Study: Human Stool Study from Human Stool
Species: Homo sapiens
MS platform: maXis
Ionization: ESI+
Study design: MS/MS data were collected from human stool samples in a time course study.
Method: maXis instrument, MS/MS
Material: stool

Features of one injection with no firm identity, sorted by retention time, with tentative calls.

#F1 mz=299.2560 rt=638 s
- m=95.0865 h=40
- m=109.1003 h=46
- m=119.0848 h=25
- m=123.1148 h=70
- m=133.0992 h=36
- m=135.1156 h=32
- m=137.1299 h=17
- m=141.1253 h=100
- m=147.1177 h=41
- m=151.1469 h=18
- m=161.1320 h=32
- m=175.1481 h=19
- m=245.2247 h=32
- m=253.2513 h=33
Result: Best ion formula, uncertain: C18H35O3+.
Peaks: 253.2513 = C17H33O+; 245.2247 = C18H29+; 161.1320 = C12H17+; 151.1469 = C11H19+; 147.1177 = C11H15+; 135.1156 = C10H15+; 119.0848 = C9H11+; 109.1003 = C8H13+; 95.0865 = C7H11+

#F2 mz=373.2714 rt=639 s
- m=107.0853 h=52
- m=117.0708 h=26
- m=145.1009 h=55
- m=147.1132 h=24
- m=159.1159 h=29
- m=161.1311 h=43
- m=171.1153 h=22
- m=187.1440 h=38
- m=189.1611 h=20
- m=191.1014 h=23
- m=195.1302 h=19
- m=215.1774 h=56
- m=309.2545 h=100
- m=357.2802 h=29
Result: Best ion formula, uncertain: C24H37O3+. Some main peaks are unassigned, so the spectrum may be mixed.

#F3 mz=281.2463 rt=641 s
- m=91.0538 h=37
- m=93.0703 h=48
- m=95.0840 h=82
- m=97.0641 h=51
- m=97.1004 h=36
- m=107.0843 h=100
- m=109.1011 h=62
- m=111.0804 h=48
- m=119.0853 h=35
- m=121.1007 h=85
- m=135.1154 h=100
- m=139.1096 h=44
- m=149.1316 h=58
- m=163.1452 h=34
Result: Best ion formula, uncertain: C18H33O2+.
Peaks: 149.1316 = C11H17+; 135.1154 = C10H15+; 121.1007 = C9H13+; 119.0853 = C9H11+; 111.0804 = C7H11O+; 109.1011 = C8H13+; 107.0843 = C8H11+; 97.1004 = C7H13+; 97.0641 = C6H9O+; 95.0840 = C7H11+; 93.0703 = C7H9+; 91.0538 = C7H7+

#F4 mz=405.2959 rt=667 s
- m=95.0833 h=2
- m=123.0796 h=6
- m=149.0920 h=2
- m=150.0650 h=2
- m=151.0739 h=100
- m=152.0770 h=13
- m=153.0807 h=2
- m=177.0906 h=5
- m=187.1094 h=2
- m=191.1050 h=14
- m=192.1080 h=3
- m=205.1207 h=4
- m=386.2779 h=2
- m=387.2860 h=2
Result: [M+H]+ of C25H40O4; probably 11'-Carboxy-gamma-chromanol, Cc1c(O)cc2c(c1C)OC(C)(CCCC(C)CCCC(C)CCC(=O)O)CC2 or a near isomer. Class: Prenol lipids.
Possible structures for C25H40O4 [M+H]+ (probability): 11'-Carboxy-gamma-chromanol, Cc1c(O)cc2c(c1C)OC(C)(CCCC(C)CCCC(C)CCC(=O)O)CC2, p=71%; something else, p=29%
Peaks: 191.1050 = C12H15O2+; 177.0906 = C11H13O2+; 151.0739 = C9H11O2+; 123.0796 = C8H11O+

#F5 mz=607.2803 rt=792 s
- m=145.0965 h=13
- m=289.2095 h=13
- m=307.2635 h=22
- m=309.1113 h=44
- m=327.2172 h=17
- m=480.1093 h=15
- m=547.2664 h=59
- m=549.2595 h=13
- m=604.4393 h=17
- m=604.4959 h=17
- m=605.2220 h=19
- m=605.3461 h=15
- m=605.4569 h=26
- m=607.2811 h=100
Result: Best ion formula, uncertain: C29H44NaO12+. A better scan would help confirm this.

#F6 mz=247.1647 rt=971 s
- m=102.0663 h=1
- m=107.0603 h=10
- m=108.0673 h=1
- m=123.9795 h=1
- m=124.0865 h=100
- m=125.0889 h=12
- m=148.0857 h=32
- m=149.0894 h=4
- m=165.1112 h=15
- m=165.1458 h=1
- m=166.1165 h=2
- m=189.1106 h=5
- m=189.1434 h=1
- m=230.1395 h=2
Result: Best ion formula, uncertain: C12H19N6+.
Peaks: 148.0857 = C8H10N3+; 124.0865 = C6H10N3+; 107.0603 = C6H7N2+

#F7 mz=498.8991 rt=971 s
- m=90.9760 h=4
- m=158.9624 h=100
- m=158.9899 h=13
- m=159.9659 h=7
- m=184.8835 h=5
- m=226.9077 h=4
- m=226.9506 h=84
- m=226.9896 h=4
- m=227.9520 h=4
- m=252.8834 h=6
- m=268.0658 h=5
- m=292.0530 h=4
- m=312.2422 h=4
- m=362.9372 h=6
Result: Reads as inorganic or metal-containing ion.

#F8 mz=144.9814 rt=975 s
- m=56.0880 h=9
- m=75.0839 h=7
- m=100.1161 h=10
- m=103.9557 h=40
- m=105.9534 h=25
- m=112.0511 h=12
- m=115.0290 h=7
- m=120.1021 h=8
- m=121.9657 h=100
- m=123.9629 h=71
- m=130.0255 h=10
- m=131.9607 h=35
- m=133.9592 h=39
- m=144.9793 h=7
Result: Reads as inorganic or metal-containing ion.

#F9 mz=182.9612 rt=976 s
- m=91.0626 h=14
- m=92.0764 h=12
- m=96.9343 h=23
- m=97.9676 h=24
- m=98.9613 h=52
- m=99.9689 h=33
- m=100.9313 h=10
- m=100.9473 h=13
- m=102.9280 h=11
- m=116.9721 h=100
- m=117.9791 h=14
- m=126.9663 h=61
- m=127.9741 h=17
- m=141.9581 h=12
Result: Reads as inorganic or metal-containing ion.

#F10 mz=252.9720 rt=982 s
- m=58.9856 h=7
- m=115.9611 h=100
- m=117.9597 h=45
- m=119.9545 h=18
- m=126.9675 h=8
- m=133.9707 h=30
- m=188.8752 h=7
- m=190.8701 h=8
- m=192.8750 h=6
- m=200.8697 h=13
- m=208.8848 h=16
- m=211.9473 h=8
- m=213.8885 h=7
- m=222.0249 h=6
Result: Reads as inorganic or metal-containing ion.

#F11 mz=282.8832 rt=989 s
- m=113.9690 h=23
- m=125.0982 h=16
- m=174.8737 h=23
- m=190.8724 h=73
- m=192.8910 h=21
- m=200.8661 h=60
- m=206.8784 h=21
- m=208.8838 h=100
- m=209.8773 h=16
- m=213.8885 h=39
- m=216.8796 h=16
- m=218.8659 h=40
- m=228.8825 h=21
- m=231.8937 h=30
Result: Reads as inorganic or metal-containing ion. A better scan would help confirm this.

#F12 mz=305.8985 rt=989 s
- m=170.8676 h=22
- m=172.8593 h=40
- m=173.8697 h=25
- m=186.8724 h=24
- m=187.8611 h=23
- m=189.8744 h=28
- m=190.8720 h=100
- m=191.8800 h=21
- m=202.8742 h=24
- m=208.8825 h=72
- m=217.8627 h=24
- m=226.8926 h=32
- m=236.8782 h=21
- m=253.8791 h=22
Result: Reads as inorganic or metal-containing ion. A better scan would help confirm this.

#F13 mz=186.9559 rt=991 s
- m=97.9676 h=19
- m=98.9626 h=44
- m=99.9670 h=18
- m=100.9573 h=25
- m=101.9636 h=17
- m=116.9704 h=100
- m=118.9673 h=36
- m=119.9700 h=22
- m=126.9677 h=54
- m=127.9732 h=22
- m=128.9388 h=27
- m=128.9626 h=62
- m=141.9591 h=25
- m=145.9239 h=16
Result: Reads as inorganic or metal-containing ion.

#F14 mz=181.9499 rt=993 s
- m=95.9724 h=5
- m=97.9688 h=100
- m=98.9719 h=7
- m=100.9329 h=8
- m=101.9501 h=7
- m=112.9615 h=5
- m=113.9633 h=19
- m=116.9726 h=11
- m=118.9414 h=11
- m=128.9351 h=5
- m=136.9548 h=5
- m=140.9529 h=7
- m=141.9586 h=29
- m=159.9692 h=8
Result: Reads as inorganic or metal-containing ion.
